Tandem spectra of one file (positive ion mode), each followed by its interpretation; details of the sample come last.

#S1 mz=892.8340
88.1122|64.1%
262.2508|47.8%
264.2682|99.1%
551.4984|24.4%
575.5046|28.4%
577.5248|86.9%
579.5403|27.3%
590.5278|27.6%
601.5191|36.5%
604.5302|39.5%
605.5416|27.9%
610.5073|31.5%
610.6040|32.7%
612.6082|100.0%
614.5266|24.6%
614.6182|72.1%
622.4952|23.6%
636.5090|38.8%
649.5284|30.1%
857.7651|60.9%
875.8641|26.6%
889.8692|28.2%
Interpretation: Ion formula C56H110NO6+; adduct and structure open. RT 623 s.

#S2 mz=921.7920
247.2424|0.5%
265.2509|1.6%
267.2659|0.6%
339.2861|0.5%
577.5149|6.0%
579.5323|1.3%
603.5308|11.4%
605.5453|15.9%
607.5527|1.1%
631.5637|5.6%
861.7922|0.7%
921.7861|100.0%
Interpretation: Best ion formula, uncertain: C58H106NaO6+. RT 648 s.
Assigned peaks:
- m/z 921.7861 precursor
- m/z 605.5453 C37H74NaO4+

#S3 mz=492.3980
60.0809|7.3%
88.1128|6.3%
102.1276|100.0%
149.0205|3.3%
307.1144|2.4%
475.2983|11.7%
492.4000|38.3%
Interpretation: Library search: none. No confident formula. Fragments with one fitting formula: 102.1276 C6H16N+, 88.1128 C5H14N+, 60.0809 C3H10N+. RT 667 s.

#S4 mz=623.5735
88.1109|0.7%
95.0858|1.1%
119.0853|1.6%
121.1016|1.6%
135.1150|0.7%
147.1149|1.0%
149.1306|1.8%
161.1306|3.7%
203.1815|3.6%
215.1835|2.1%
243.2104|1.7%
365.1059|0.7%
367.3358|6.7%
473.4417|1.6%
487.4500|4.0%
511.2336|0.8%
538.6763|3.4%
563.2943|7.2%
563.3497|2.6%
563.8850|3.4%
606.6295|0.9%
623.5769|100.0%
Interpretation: Best ion formula, uncertain: C43H75O2+. This scan alone may not settle the call. RT 696 s.

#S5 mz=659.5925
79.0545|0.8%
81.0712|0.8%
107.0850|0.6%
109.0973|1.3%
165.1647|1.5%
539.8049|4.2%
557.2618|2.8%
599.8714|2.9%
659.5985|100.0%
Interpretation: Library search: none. No confident formula. Fragments with one fitting formula: 165.1647 C12H21+, 107.0850 C8H11+, 79.0545 C6H7+. RT 714 s.

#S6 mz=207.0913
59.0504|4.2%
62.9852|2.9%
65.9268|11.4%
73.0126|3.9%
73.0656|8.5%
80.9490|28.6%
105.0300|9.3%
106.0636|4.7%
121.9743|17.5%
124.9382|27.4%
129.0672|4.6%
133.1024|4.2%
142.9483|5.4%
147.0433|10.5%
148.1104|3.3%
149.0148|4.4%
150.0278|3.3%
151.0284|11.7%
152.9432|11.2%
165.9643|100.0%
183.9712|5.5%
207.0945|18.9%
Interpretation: Likely calcium adduct ion: CaC8H18NONa+. (p = 0.67). RT 723 s.

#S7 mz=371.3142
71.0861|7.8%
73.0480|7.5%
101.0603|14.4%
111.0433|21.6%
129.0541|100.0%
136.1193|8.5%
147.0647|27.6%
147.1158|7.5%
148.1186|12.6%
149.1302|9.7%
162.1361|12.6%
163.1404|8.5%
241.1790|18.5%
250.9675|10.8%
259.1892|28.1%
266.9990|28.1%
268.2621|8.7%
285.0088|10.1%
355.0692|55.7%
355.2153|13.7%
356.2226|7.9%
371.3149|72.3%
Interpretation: C22H43O4+; most likely C22H42O4 as [M+H]+. No structure assigned. Class: Fatty Acyls. (p = 0.95). RT 745 s.
Assigned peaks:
- m/z 371.3149 precursor
- m/z 259.1892 C14H27O4+ (C8H16 lost)
- m/z 241.1790 C14H25O3+ (C8H18O lost)
- m/z 147.1158 C11H15+
- m/z 147.0647 C6H11O4+
- m/z 129.0541 C6H9O3+
- m/z 111.0433 C6H7O2+
- m/z 101.0603 C5H9O2+
- m/z 71.0861 C5H11+
Ranked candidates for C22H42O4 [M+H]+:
- Di(2-ethylhexyl) adipate, CCCCC(CC)COC(=O)CCCCC(=O)OCC(CC)CCCC, p=30%
- Dioctyl adipate, CCCCCCCCOC(=O)CCCCC(=O)OCCCCCCCC, p=10%
- not listed, p=60%

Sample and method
Organism: Homo sapiens
Preparation in this study: Serum lipid extraction.
Run details: material: serum; method: LC-QTOF positive mode; clinical group: benign multiple sclerosis
Study: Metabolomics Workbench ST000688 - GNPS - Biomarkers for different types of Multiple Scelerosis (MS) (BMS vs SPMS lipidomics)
Keywords: Metabolomics Workbench, ST000688, MS analysis
Repository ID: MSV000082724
